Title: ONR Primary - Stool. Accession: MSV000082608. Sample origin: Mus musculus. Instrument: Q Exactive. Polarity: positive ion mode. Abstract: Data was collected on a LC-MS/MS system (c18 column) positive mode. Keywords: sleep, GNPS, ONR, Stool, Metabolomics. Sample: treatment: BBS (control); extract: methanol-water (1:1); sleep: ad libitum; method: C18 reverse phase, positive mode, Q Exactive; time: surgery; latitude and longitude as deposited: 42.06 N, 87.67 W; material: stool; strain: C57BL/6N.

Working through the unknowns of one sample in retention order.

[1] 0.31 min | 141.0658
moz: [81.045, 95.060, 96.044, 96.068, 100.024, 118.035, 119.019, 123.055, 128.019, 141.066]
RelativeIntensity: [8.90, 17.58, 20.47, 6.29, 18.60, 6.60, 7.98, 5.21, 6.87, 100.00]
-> Ion C6H9N2O2+, likely [M+H]+ of C6H8N2O2; structure open.

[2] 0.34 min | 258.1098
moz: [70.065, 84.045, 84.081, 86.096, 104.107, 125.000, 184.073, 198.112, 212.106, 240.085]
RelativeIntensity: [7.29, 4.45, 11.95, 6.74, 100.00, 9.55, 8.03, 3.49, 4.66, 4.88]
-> Small ions: 104.107 C5H14NO+, 86.096 C5H12N+, 84.081 C5H10N+, 70.065 C4H8N+. Possible markers: 104.107 (choline). Formula candidates: C8H21NO6P+ 0.36. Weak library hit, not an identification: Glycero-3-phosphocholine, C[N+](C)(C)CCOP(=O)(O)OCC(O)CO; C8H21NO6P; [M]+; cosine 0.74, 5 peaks.

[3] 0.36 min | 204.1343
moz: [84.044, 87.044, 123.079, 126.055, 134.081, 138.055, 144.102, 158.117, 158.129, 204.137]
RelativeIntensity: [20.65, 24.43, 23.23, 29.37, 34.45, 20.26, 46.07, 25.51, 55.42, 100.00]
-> Precursor loses CH2O2 to 158.129. Formula candidates: C8H18N3O3+ 0.87. If right, neutral C8H17N3O3, [M+H]+. If C8H18N3O3+: assigned ions: 158.129 C7H16N3O+, 144.102 C7H14NO2+, 134.081 C5H12NO3+, 126.055 C6H8NO2+, 87.044 C4H7O2+, 84.044 C4H6NO+.

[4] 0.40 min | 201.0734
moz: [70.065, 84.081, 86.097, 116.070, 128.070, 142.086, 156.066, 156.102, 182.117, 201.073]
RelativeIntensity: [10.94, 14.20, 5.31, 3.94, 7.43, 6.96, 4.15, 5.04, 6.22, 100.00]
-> Small ions: 156.066 C7H10NO3+, 128.070 C6H10NO2+, 70.065 C4H8N+. Possible markers: 70.065 (proline immonium).

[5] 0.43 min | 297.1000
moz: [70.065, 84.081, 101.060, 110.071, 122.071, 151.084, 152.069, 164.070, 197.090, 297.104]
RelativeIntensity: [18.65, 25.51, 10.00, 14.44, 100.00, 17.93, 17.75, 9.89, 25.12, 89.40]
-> Small ions: 122.071 C6H8N3+, 110.071 C5H8N3+, 101.060 C5H9O2+, 84.081 C5H10N+, 70.065 C4H8N+. Possible markers: 84.081 (lysine or pipecolate immonium), 70.065 (proline immonium).

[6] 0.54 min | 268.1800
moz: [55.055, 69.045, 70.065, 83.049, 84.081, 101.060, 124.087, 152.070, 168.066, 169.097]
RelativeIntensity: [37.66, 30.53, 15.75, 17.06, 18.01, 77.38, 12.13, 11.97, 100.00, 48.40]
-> Small ions: 124.087 C6H10N3+, 84.081 C5H10N+, 70.065 C4H8N+, 69.045 C3H5N2+, 55.055 C4H7+. Possible markers: 84.081 (lysine or pipecolate immonium), 70.065 (proline immonium).

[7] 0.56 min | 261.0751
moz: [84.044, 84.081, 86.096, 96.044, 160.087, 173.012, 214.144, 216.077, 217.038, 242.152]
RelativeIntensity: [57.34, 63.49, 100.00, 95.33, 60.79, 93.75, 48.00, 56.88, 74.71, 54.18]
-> Small ions: 96.044 C5H6NO+, 86.096 C5H12N+, 84.081 C5H10N+, 84.044 C4H6NO+. Possible markers: 86.096 (leucine or isoleucine immonium), 84.081 (lysine or pipecolate immonium), 84.044 (glutamate or glutamine fragment).

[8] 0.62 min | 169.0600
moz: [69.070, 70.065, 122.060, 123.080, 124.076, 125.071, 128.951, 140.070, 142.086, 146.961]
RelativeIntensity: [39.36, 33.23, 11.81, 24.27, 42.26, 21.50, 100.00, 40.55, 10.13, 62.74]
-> Precursor loses CO2 to 125.071. Small ions: 125.071 C6H9N2O+, 122.060 C7H8NO+, 70.065 C4H8N+, 69.070 C5H9+. Possible markers: 70.065 (proline immonium).

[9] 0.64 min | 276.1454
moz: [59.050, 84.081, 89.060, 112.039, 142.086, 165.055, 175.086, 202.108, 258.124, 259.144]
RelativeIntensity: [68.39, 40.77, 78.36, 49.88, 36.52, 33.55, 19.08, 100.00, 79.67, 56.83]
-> Small ions: 142.086 C7H12NO2+, 112.039 C5H6NO2+, 89.060 C4H9O2+, 84.081 C5H10N+, 59.050 C3H7O+. Possible markers: 89.060 (polyethylene glycol unit), 84.081 (lysine or pipecolate immonium).

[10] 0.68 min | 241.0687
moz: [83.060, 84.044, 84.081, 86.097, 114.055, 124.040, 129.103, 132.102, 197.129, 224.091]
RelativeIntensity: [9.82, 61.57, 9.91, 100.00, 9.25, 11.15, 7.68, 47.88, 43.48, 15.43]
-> Small ions: 124.040 C6H6NO2+, 84.044 C4H6NO+, 83.060 C4H7N2+. Possible markers: 84.044 (glutamate or glutamine fragment).

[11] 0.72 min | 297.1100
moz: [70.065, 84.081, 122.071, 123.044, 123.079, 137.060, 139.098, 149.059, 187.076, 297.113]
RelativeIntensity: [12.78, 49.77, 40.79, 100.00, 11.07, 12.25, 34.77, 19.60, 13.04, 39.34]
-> Small ions: 139.098 C6H11N4+, 123.044 C7H7O2+, 122.071 C6H8N3+, 84.081 C5H10N+, 70.065 C4H8N+. Possible markers: 84.081 (lysine or pipecolate immonium).

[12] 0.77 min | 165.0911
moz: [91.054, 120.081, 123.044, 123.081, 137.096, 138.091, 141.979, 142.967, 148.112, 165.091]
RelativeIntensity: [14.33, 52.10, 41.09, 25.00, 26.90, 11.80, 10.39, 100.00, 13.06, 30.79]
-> Precursor loses CO to 137.096, C2H2O to 123.081, C3H6 to 123.044. Small ions: 123.081 C8H11O+, 123.044 C7H7O2+, 120.081 C8H10N+, 91.054 C7H7+. Possible markers: 120.081 (phenylalanine immonium).

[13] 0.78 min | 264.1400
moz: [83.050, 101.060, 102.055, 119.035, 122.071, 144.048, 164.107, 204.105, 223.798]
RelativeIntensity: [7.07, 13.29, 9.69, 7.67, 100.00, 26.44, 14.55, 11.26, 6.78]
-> Small ions: 164.107 C10H14NO+, 83.050 C5H7O+.

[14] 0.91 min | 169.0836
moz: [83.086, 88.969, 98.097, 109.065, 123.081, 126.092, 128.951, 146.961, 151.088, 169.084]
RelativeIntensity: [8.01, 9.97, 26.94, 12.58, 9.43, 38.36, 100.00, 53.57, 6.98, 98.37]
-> Likely inorganic or metal-containing ion.

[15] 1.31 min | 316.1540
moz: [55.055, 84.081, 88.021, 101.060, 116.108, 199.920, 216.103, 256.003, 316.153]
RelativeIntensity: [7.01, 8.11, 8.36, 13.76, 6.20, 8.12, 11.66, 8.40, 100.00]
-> Ion formula probably C18H22NO4+.

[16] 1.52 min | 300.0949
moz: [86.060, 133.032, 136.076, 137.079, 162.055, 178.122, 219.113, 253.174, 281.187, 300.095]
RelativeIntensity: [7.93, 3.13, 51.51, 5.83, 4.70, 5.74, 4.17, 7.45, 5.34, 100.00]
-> Small ions: 136.076 C8H10NO+, 86.060 C4H8NO+. Possible markers: 136.076 (tyrosine immonium).

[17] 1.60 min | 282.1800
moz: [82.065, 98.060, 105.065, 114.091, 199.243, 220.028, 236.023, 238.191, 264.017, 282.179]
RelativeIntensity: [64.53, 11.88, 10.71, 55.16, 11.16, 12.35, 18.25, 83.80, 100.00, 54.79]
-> Precursor loses CO2 to 238.191. Small ions: 114.091 C6H12NO+, 98.060 C5H8NO+, 82.065 C5H8N+.

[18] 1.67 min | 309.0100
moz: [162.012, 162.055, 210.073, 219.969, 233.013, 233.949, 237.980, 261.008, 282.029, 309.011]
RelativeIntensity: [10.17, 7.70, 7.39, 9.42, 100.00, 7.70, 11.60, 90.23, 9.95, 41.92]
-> Precursor loses CH4S to 261.008.

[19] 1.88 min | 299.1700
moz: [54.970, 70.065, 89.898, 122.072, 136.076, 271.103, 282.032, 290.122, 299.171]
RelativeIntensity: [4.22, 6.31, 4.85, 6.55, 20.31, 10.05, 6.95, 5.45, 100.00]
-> Small ions: 136.076 C8H10NO+, 70.065 C4H8N+. Possible markers: 136.076 (tyrosine immonium), 70.065 (proline immonium).

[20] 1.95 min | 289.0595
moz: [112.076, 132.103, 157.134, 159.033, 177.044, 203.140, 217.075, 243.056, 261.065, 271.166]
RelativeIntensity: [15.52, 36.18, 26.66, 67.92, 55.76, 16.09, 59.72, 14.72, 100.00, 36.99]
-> Precursor loses CO to 261.065. Small ions: 112.076 C6H10NO+. Formula candidates: C9H13N4O5S+ 0.11.

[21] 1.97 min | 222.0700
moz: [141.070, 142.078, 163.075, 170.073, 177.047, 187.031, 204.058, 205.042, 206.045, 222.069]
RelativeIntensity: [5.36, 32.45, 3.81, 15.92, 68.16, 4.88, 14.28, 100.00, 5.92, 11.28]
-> Ion C12H13ClNO+, likely [M+H]+ of C12H12ClNO; structure open.
Fragment ions: 141.070 = C11H9+ (CH4ClNO lost); 142.078 = C11H10+•; 177.047 = C11H10Cl+ (CH3NO lost); 187.031 = C12H8Cl+ (H2O + NH3 lost); 204.058 = C12H11ClN+ (H2O lost); 205.042 = C12H10ClO+ (NH3 lost); 222.069 = precursor
Structure candidates, most likely first: Dehydronorketamine, NC1(c2ccccc2Cl)CCC=CC1=O as [M+H]+ 30%; 2-amino-2-(2-chlorophenyl)cyclohex-3-en-1-one, NC1(c2ccccc2Cl)C=CCCC1=O as [M+H]+ 5%; Hydroxynorketamine, NC1(c2ccccc2Cl)CCCC(O)C1=O as [M+H-H2O]+ 4%; not listed 61%

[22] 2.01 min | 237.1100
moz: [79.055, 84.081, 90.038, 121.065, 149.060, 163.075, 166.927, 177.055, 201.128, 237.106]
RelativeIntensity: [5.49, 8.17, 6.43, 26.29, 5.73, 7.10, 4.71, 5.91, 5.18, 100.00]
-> Small ions: 84.081 C5H10N+, 79.055 C6H7+. Possible markers: 84.081 (lysine or pipecolate immonium).

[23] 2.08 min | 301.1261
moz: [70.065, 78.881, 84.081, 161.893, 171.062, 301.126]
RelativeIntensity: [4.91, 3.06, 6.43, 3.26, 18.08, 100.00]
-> Small ions: 84.081 C5H10N+, 70.065 C4H8N+. Possible markers: 84.081 (lysine or pipecolate immonium), 70.065 (proline immonium).

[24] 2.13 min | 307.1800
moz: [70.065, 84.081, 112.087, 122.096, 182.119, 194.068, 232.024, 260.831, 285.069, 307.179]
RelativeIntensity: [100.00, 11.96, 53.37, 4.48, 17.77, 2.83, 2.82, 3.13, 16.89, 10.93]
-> Small ions: 112.087 C5H10N3+, 84.081 C5H10N+, 70.065 C4H8N+. Possible markers: 70.065 (proline immonium).

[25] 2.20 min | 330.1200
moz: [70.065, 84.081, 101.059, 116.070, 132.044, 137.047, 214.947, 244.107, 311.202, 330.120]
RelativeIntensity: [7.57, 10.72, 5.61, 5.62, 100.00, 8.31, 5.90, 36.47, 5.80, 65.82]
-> Small ions: 101.059 C5H9O2+, 84.081 C5H10N+, 70.065 C4H8N+.

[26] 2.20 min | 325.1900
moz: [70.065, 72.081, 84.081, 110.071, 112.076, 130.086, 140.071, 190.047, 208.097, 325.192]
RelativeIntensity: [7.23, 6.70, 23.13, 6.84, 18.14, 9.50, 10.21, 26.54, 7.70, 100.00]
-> Small ions: 140.071 C7H10NO2+, 130.086 C6H12NO2+, 112.076 C6H10NO+, 110.071 C5H8N3+, 84.081 C5H10N+, 72.081 C4H10N+, 70.065 C4H8N+. Possible markers: 110.071 (histidine immonium), 84.081 (lysine or pipecolate immonium), 70.065 (proline immonium).

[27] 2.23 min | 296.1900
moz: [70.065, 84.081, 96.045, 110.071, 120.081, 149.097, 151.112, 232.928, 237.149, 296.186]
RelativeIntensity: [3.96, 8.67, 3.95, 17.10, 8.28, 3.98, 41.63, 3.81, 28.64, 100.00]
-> Small ions: 120.081 C8H10N+, 110.071 C5H8N3+, 96.045 C5H6NO+, 84.081 C5H10N+, 70.065 C4H8N+. Possible markers: 120.081 (phenylalanine immonium), 110.071 (histidine immonium), 84.081 (lysine or pipecolate immonium).

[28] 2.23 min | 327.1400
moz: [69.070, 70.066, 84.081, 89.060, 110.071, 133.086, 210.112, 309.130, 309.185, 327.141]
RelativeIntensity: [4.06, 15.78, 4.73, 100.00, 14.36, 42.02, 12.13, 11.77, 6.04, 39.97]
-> Precursor loses H2O to 309.130. Formula candidates: C11H23N2O9+ 0.75. If right, neutral C11H22N2O9, [M+H]+. If C11H23N2O9+: fragment formulas: 309.130 C11H21N2O8+, 133.086 C6H13O3+, 89.060 C4H9O2+, 84.081 C5H10N+, 70.066 C4H8N+, 69.070 C5H9+.

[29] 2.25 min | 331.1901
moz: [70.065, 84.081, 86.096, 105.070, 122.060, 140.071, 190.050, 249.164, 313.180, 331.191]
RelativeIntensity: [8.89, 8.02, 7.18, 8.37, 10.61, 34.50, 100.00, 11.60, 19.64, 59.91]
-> Ion formula probably C20H27O4+. Possibly formed in the source. Some main peaks are unassigned, so the spectrum may be mixed.

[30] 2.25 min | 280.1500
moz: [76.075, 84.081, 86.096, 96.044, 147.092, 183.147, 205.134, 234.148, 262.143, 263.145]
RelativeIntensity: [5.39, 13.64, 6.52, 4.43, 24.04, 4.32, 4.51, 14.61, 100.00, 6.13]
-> Small ions: 86.096 C5H12N+, 84.081 C5H10N+, 76.075 C3H10NO+.
